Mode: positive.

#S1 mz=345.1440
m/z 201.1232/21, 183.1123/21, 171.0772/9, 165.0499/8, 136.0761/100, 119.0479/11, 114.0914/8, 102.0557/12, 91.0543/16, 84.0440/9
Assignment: [M+H]+ of C18H20N2O5; probably Tyr-Tyr, NC(Cc1ccc(O)cc1)C(=O)NC(Cc1ccc(O)cc1)C(=O)O or a near isomer. tR 1.0 min.
Annotated peaks: 183.1123 C9H15N2O2+; 171.0772 C7H11N2O3+; 165.0499 C4H9N2O5+; 136.0761 C8H10NO+; 119.0479 C8H7O+; 114.0914 C6H12NO+; 102.0557 C4H8NO2+; 91.0543 C7H7+; 84.0440 C4H6NO+
Structure candidates for C18H20N2O5 [M+H]+, most likely first: 0.78 Tyr-Tyr, NC(Cc1ccc(O)cc1)C(=O)NC(Cc1ccc(O)cc1)C(=O)O; 0.22 none of these

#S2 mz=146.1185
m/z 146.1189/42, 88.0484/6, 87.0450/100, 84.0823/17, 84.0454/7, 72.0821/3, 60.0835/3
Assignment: Tentatively Acetylcholine, CC(=O)OCC[N+](C)(C)C (C7H16NO2, [M]+). tR 0.2 min.
Annotated peaks: 87.0450 C4H7O2+ loss of C3H9N; 84.0454 C4H6NO+ loss of C3H10O
Structure candidates for C7H16NO2 [M]+, most likely first: 0.56 Acetylcholine, CC(=O)OCC[N+](C)(C)C; 0.09 Deoxycarnitine, C[N+](C)(C)CCCC(=O)O; 0.35 none of these

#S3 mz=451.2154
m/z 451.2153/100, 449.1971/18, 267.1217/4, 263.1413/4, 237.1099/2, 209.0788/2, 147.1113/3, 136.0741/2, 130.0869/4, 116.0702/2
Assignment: By mass alone: 116.0702 C5H10NO2+. Formula: undetermined. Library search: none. tR 2.9 min.

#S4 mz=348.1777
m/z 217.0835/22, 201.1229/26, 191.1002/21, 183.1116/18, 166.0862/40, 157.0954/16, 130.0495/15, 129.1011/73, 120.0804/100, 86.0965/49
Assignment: Tentative composition C14H26N3O7+. This spectrum alone may not be enough to confirm it. tR 0.5 min.
Annotated peaks: 201.1229 C9H17N2O3+; 191.1002 C7H15N2O4+; 183.1116 C9H15N2O2+; 166.0862 C9H12NO2+; 157.0954 C7H13N2O2+; 130.0495 C5H8NO3+; 129.1011 C6H13N2O+; 120.0804 C8H10N+; 86.0965 C5H12N+
Structure candidates for C14H25N3O7 [M+H]+, most likely first: 0.05 Asp-Thr-Leu, CC(C)CC(NC(=O)C(NC(=O)C(N)CC(=O)O)C(C)O)C(=O)O; 0.05 Asp-Thr-Ile, CCC(C)C(NC(=O)C(NC(=O)C(N)CC(=O)O)C(C)O)C(=O)O; 0.90 none of these

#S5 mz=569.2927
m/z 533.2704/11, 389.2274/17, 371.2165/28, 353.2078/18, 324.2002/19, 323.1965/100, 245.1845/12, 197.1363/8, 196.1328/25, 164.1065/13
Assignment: Neutral losses: 2 H2O to 533.2704, C6H12O6 to 389.2274, C12H20O10 to 245.1845. Formula: undetermined. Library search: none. tR 2.7 min.

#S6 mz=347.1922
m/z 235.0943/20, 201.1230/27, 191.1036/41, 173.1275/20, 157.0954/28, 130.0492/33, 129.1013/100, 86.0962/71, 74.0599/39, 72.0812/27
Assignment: Likely formula C14H26N4O6 ([M+H]+, ion C14H27N4O6+). This scan alone may not settle the call. tR 0.4 min.
Annotated peaks: 201.1230 C9H17N2O3+; 191.1036 C7H15N2O4+; 173.1275 C8H17N2O2+; 157.0954 C7H13N2O2+; 130.0492 C5H8NO3+; 129.1013 C6H13N2O+; 86.0962 C5H12N+; 74.0599 C3H8NO+; 72.0812 C4H10N+

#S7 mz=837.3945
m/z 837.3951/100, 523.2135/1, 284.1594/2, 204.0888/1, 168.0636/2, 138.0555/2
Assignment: Tentative composition C40H58N6NaO12+. Another ion of the same compound would help confirm this. tR 3.1 min.
Annotated peaks: 837.3951 C40H58N6NaO12+ precursor; 138.0555 C7H8NO2+

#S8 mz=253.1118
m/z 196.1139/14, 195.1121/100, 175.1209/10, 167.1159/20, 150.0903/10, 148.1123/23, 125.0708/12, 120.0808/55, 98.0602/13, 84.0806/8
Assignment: By mass alone: 120.0808 C8H10N+, 84.0806 C5H10N+. Commonly read as 120.0808 (phenylalanine immonium), though other structures fit. Formula: undetermined. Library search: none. tR 0.8 min.

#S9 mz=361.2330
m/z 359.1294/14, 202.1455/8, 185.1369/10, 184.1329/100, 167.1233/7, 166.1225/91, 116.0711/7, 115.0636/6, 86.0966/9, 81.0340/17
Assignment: By mass alone: 116.0711 C5H10NO2+, 86.0966 C5H12N+. Candidate ion formulas, none certain: C17H33N2O6+ (75% of fragment height). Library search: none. tR 3.2 min.

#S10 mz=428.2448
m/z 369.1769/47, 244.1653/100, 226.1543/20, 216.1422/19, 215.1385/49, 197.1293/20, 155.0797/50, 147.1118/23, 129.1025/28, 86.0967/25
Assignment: By mass alone: 86.0967 C5H12N+. Commonly read as 86.0967 (leucine or isoleucine immonium), though other structures fit. Formula: undetermined. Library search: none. tR 3.3 min.

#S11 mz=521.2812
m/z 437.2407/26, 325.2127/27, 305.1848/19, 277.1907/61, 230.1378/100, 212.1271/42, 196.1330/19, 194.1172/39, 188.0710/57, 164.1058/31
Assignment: Likely formula C22H40N4O10 ([M+H]+, ion C22H41N4O10+). tR 1.0 min.
Annotated peaks: 325.2127 C17H29N2O4+; 277.1907 C16H25N2O2+; 230.1378 C11H20NO4+; 212.1271 C11H18NO3+; 196.1330 C11H18NO2+; 194.1172 C11H16NO2+; 188.0710 C11H10NO2+; 164.1058 C10H14NO+

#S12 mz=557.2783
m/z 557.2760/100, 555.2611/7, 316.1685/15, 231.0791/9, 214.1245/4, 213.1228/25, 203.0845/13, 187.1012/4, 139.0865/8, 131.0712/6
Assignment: Formula: undetermined. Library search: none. tR 3.2 min.

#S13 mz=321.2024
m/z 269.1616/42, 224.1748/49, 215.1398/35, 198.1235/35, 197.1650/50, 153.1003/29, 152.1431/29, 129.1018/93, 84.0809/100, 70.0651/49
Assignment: By mass alone: 152.1431 C10H18N+, 84.0809 C5H10N+, 70.0651 C4H8N+. Commonly read as 84.0809 (lysine or pipecolate immonium), 70.0651 (proline immonium), though other structures fit. Formula: undetermined. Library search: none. tR 3.0 min.

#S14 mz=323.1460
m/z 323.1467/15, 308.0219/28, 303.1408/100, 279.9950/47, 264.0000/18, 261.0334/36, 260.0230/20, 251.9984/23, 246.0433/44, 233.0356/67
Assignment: Neutral losses: HF to 303.1408. Formula: undetermined. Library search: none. tR 1.7 min.

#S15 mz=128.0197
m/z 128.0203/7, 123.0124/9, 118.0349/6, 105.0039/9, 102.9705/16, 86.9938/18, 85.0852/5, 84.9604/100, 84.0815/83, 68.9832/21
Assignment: Likely inorganic or metal-containing ion. tR 0.2 min.

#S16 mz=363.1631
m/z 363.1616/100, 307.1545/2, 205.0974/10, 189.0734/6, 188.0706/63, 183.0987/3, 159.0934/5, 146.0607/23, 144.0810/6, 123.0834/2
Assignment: [M+H]+ of C17H22N4O5; probably CC(O)C(NC(=O)CN)C(=O)NC(Cc1c[nH]c2ccccc12)C(=O)O or a near isomer. tR 1.0 min.
Annotated peaks: 363.1616 C17H23N4O5+ precursor; 205.0974 C11H13N2O2+; 188.0706 C11H10NO2+; 183.0987 C5H15N2O5+; 146.0607 C9H8NO+; 144.0810 C10H10N+
Structure candidates for C17H22N4O5 [M+H]+, most likely first: 0.75 CC(O)C(NC(=O)CN)C(=O)NC(Cc1c[nH]c2ccccc12)C(=O)O; 0.25 none of these

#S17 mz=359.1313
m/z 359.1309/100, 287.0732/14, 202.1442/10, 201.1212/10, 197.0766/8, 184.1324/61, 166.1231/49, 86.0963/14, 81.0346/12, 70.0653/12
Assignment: Neutral losses: C6H10O5 to 197.0766. By mass alone: 86.0963 C5H12N+, 81.0346 C5H5O+, 70.0653 C4H8N+. Commonly read as 86.0963 (leucine or isoleucine immonium), 70.0653 (proline immonium), though other structures fit. Formula: undetermined. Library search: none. tR 3.2 min.

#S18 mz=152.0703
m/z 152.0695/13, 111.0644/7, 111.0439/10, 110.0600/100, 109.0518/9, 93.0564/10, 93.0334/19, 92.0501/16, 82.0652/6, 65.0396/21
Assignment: [M+H]+ of C8H9NO2, probably Acetaminophen, CC(=O)Nc1ccc(O)cc1. tR 0.7 min.
Annotated peaks: 152.0695 C8H10NO2+ precursor; 111.0439 C6H7O2+ loss of C2H3N; 110.0600 C6H8NO+ loss of C2H2O; 93.0334 C6H5O+ (*c1ccc(O)cc1); 92.0501 C6H6N+ loss of C2H4O2; 82.0652 C5H8N+ loss of C3H2O2; 65.0396 C5H5+ loss of C3H5NO2
Structure candidates for C8H9NO2 [M+H]+, most likely first: 0.89 Acetaminophen, CC(=O)Nc1ccc(O)cc1; 0.11 none of these

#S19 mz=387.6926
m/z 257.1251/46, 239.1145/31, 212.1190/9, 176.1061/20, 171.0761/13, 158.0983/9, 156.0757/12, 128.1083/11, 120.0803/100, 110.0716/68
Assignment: By mass alone: 128.1083 C7H14NO+. Formula: undetermined. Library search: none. tR 3.0 min.

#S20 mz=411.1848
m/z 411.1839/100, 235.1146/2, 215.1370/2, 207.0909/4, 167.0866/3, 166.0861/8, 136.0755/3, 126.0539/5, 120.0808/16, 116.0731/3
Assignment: By mass alone: 120.0808 C8H10N+. Commonly read as 120.0808 (phenylalanine immonium), though other structures fit. Formula: undetermined. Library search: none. tR 0.5 min.

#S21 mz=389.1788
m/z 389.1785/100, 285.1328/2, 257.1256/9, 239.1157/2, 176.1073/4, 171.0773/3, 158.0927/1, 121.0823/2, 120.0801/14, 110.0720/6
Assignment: Likely formula C19H24N4O5 ([M+H]+, ion C19H25N4O5+). This scan alone may not settle the call. tR 3.0 min.
Annotated peaks: 389.1785 C19H25N4O5+ precursor; 285.1328 C15H17N4O2+; 176.1073 C11H14NO+; 171.0773 C7H11N2O3+; 158.0927 C6H12N3O2+; 120.0801 C8H10N+; 110.0720 C5H8N3+

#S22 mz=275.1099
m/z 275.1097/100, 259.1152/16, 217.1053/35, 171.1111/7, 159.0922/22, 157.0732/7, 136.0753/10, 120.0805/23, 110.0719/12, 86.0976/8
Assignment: By mass alone: 86.0976 C5H12N+. Commonly read as 86.0976 (leucine or isoleucine immonium), though other structures fit. Formula: undetermined. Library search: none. tR 1.1 min.

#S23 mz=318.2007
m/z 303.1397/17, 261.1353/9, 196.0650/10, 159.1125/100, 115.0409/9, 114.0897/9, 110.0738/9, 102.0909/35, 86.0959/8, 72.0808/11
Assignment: Likely formula C14H27N3O5 ([M+H]+, ion C14H28N3O5+). This scan alone may not settle the call. tR 2.6 min.
Annotated peaks: 159.1125 C7H15N2O2+; 114.0897 C6H12NO+; 102.0909 C5H12NO+; 86.0959 C5H12N+; 72.0808 C4H10N+
Structure candidates for C14H27N3O5 [M+H]+, most likely first: 0.07 Ser-Val-Leu, CC(C)CC(NC(=O)C(NC(=O)C(N)CO)C(C)C)C(=O)O; 0.05 Ser-Val-Ile, CCC(C)C(NC(=O)C(NC(=O)C(N)CO)C(C)C)C(=O)O; 0.88 none of these

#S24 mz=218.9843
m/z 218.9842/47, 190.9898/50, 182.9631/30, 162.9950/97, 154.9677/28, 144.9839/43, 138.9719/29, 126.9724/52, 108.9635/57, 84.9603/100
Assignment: Likely inorganic or metal-containing ion. tR 0.2 min.

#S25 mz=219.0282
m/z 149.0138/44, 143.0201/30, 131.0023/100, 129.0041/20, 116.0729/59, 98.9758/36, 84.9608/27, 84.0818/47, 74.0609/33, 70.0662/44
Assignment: By mass alone: 74.0609 C3H8NO+, 70.0662 C4H8N+. Commonly read as 70.0662 (proline immonium), though other structures fit. Formula: undetermined. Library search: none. tR 0.2 min.

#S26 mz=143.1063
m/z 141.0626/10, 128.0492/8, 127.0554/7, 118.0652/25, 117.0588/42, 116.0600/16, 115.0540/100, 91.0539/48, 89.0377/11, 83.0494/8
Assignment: Tentative composition C8H15O2+. Much of the strong signal is not assigned to this ion. tR 1.0 min.

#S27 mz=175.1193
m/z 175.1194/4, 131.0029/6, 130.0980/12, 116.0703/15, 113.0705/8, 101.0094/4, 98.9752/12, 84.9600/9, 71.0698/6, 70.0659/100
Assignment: [M+H]+ of C6H14N4O2, probably Arginine, NC(N)=NCCCC(N)C(=O)O. tR 0.3 min.
Annotated peaks: 175.1194 C6H15N4O2+ precursor; 130.0980 C5H12N3O+ loss of CH3NO; 116.0703 C5H10NO2+ (*CCCC(N)C(=O)O); 113.0705 C5H9N2O+ loss of CH6N2O; 70.0659 C4H8N+
Structure candidates for C6H14N4O2 [M+H]+, most likely first: 0.80 Arginine, NC(N)=NCCCC(N)C(=O)O; 0.20 none of these

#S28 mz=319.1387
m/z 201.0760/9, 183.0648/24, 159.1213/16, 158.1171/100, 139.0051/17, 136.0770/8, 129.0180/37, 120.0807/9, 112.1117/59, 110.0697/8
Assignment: By mass alone: 120.0807 C8H10N+, 112.1117 C7H14N+. Candidate ion formulas, none certain: C15H19N4O4+ (77% of fragment height). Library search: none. tR 3.2 min.

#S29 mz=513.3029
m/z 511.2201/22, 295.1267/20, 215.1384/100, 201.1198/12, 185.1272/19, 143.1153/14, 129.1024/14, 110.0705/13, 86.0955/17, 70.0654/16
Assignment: By mass alone: 86.0955 C5H12N+, 70.0654 C4H8N+. Commonly read as 86.0955 (leucine or isoleucine immonium), 70.0654 (proline immonium), though other structures fit. Formula: undetermined. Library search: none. tR 3.3 min.

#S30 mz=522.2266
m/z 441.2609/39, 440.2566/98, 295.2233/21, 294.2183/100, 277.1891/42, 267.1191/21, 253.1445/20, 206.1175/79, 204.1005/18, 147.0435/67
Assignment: Formula: undetermined. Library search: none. tR 2.9 min.

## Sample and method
Species: Homo sapiens
Acquired on: maXis
Preparation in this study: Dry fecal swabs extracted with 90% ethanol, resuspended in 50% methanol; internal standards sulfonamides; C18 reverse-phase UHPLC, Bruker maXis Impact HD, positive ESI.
Sample metadata: method: C18 RP-UHPLC, positive ESI, Bruker maXis Impact HD; extract: 90% ethanol, resuspended in 50% methanol; material: feces (swab extract)
Project: feeding study
Keywords: human, fecal, swab wash test
